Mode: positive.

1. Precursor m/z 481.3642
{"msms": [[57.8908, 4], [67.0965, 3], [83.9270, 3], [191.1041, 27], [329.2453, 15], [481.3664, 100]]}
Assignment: Best ion formula, uncertain: C30H50NaO3+. A better scan would help confirm this. Eluted at 7.2 min.
Peak assignments: m/z 191.1041 C10H16NaO2+; m/z 329.2453 C20H34NaO2+; m/z 481.3664 C30H50NaO3+ (precursor)

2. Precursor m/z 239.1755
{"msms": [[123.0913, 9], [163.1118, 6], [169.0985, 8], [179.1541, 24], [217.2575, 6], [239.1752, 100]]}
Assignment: Likely formula C13H22N2O2 ([M+H]+, ion C13H23N2O2+). Eluted at 0.7 min.
Peak assignments: m/z 123.0913 C7H11N2+; m/z 163.1118 C11H15O+ loss of C2H8N2O; m/z 179.1541 C11H19N2+ loss of C2H4O2; m/z 239.1752 C13H23N2O2+ (precursor)

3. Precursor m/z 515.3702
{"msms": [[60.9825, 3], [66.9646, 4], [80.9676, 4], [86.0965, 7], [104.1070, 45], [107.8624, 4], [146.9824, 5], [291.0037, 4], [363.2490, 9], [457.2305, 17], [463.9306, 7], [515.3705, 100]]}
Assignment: By mass alone: 104.1070 C5H14NO+, 86.0965 C5H12N+. Eluted at 5.9 min.

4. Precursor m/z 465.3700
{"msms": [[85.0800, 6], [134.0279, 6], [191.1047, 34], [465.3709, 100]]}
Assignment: Best ion formula, uncertain: C30H50NaO2+. Eluted at 9.1 min.
Peak assignments: m/z 191.1047 C10H16NaO2+; m/z 465.3709 C30H50NaO2+ (precursor)

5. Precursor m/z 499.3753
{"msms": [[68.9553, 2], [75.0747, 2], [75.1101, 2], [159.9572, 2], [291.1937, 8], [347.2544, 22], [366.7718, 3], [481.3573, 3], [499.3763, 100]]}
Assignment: Best ion formula, uncertain: C30H52NaO4+. Eluted at 6.6 min.
Peak assignments: m/z 291.1937 C16H28NaO3+; m/z 347.2544 C20H36NaO3+; m/z 499.3763 C30H52NaO4+ (precursor)

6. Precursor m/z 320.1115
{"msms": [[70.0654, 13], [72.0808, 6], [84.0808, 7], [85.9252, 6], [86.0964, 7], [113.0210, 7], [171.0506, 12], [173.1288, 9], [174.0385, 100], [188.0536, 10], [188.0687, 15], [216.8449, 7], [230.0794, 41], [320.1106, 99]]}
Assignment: Best ion formula, uncertain: C14H19NNaO6+. A better scan would help confirm this. Eluted at 0.5 min.

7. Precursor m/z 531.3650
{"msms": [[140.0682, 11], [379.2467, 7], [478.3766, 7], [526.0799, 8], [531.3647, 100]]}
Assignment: Best ion formula, uncertain: C30H52NaO6+. Eluted at 5.2 min.

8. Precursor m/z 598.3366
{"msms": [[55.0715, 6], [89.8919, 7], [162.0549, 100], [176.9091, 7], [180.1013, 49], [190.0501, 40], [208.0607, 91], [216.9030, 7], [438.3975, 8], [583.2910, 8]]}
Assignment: Tentative formulas, best first: C34H48NO8+ (67% of fragment height); C27H53NO11P+ (67% of fragment height). If C34H48NO8+: peaks explained: 208.0607 C10H10NO4+, 190.0501 C10H8NO3+, 180.1013 C10H14NO2+, 162.0549 C9H8NO2+. Eluted at 5.3 min.

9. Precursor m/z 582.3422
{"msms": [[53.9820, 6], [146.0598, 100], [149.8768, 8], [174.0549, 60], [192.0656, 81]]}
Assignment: Best ion formula, uncertain: C34H48NO7+. Eluted at 5.5 min.
Peak assignments: m/z 146.0598 C9H8NO+; m/z 174.0549 C10H8NO2+; m/z 192.0656 C10H10NO3+

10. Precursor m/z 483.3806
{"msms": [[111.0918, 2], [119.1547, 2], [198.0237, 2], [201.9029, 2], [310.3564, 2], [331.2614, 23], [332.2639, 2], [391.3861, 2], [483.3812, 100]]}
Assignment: Best ion formula, uncertain: C30H52NaO3+. Eluted at 7.9 min.
Peak assignments: m/z 331.2614 C20H36NaO2+; m/z 483.3812 C30H52NaO3+ (precursor)
Ranked candidates for C30H52O3 [M+Na]+: Protopanaxadiol, CC(C)=CCCC(C)(O)C1CCC2(C)C1C(O)CC1C3(C)CCC(O)C(C)(C)C3CCC12C (46%); none of these (54%)

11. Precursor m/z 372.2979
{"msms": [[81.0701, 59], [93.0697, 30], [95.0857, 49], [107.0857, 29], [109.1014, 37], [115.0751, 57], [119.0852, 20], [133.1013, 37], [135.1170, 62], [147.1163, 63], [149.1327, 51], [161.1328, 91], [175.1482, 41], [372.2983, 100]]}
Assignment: Best ion formula, uncertain: C25H39O2+. The selected precursor is its M+1 isotope peak. Eluted at 6.1 min.

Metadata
Species: Rattus
Mass spectrometer: Q Exactive
Preparation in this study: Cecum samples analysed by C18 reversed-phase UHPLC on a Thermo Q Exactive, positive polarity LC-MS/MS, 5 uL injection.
Material: cecum
Method: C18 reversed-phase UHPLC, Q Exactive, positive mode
Study: SEED - Rat Cecum
